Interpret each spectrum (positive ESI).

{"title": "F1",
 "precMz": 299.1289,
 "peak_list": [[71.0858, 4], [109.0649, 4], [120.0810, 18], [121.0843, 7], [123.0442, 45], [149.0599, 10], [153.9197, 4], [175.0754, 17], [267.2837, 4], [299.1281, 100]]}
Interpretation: Fragments with one fitting formula: 123.0442 C7H7O2+, 120.0810 C8H10N+, 109.0649 C7H9O+, 71.0858 C5H11+. It comes off at 225 s.

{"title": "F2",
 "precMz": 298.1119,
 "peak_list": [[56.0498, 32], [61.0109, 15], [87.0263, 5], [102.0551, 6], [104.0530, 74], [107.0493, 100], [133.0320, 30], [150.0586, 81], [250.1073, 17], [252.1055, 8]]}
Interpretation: [M+H]+ of C14H19NO4S, probably CSCCC(NC(=O)CCc1ccc(O)cc1)C(=O)O. Likely class: Carboxylic acids and derivatives. Confidence 0.71. It comes off at 267 s.
Peaks: m/z 56.0498 C3H6N+; m/z 61.0109 C2H5S+; m/z 87.0263 C4H7S+; m/z 102.0551 C4H8NO2+; m/z 104.0530 C4H10NS+; m/z 107.0493 C7H7O+ hydroxybenzyl; m/z 133.0320 C5H9O2S+; m/z 150.0586 C5H12NO2S+; m/z 250.1073 C13H16NO4+ (CH4S lost); m/z 252.1055 C13H18NO2S+ (CH2O2 lost)
Candidates for C14H19NO4S [M+H]+, with the chance of each: CSCCC(NC(=O)CCc1ccc(O)cc1)C(=O)O, p=0.71; not listed, p=0.29

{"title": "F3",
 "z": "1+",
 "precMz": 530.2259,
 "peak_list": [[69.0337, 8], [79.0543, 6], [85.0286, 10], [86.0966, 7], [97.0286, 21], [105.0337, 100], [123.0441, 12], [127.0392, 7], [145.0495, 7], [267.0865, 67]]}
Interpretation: Fragments with one fitting formula: 127.0392 C6H7O3+, 123.0441 C7H7O2+, 97.0286 C5H5O2+, 86.0966 C5H12N+, 85.0286 C4H5O2+, 79.0543 C6H7+, 69.0337 C4H5O+. Candidate ion formulas, none certain: C24H36NO12+ (score 0.45, explains 97%); C25H40NO7S2+ (score 0.08, explains 97%). It comes off at 269 s.

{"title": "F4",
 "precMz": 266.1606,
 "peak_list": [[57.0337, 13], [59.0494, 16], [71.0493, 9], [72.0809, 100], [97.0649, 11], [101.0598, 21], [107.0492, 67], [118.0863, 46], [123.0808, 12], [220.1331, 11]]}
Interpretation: Tentative composition C11H24NO6+. This ion alone may not settle the call. Confidence 0.84. It comes off at 274 s.
Peaks: m/z 57.0337 C3H5O+; m/z 59.0494 C3H7O+; m/z 71.0493 C4H7O+; m/z 72.0809 C4H10N+; m/z 97.0649 C6H9O+; m/z 101.0598 C5H9O2+; m/z 107.0492 C7H7O+; m/z 118.0863 C5H12NO2+; m/z 123.0808 C8H11O+

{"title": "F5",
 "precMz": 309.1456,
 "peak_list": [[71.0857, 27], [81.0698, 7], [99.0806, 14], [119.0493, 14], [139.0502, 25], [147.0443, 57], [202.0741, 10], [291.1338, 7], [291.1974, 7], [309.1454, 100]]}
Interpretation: Tentative composition C15H21N2O5+. Confidence 0.56. It comes off at 275 s.
Peaks: m/z 71.0857 C5H11+; m/z 81.0698 C6H9+; m/z 99.0806 C6H11O+; m/z 119.0493 C8H7O+; m/z 139.0502 C6H7N2O2+; m/z 147.0443 C9H7O2+; m/z 202.0741 C11H10N2O2+•; m/z 291.1338 C15H19N2O4+ (H2O lost); m/z 309.1454 C15H21N2O5+ (precursor)

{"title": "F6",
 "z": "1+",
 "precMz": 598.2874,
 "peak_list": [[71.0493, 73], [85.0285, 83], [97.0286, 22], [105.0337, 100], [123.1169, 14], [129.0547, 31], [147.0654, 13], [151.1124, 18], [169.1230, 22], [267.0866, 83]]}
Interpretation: Ion C29H44NO12+, likely [M+NH4]+ of C29H40O12; structure open. Confidence 0.79. It comes off at 308 s.
Peaks: m/z 71.0493 C4H7O+; m/z 85.0285 C4H5O2+; m/z 97.0286 C5H5O2+; m/z 105.0337 C7H5O+; m/z 123.1169 C9H15+; m/z 129.0547 C6H9O3+; m/z 147.0654 C6H11O4+; m/z 151.1124 C10H15O+; m/z 169.1230 C10H17O2+; m/z 267.0866 C13H15O6+
Candidates for C29H40O12 [M+NH4]+, with the chance of each: CC1OC(OC2CC(O)C34C(=O)OC5CC6(C)C(C7=CC(=O)OC7)CCC6(O)C(CCC3(O)C2)C54)C(O)C(O)C1O, p=0.40; not listed, p=0.60

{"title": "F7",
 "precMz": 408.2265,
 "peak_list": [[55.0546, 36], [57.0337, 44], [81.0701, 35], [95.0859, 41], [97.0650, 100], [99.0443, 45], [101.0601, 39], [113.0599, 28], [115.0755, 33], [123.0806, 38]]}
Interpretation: Fragments with one fitting formula: 123.0806 C8H11O+, 115.0755 C6H11O2+, 113.0599 C6H9O2+, 101.0601 C5H9O2+, 99.0443 C5H7O2+, 97.0650 C6H9O+, 95.0859 C7H11+, 81.0701 C6H9+, 57.0337 C3H5O+, 55.0546 C4H7+. It comes off at 332 s.

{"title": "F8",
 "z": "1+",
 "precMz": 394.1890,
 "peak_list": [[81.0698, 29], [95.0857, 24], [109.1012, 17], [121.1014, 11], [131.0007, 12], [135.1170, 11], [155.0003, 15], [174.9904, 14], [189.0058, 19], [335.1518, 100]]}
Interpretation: Fragments with one fitting formula: 135.1170 C10H15+, 121.1014 C9H13+, 109.1012 C8H13+, 95.0857 C7H11+, 81.0698 C6H9+. It comes off at 447 s.

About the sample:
Source: Mus musculus
Instrument: Q Exactive
Study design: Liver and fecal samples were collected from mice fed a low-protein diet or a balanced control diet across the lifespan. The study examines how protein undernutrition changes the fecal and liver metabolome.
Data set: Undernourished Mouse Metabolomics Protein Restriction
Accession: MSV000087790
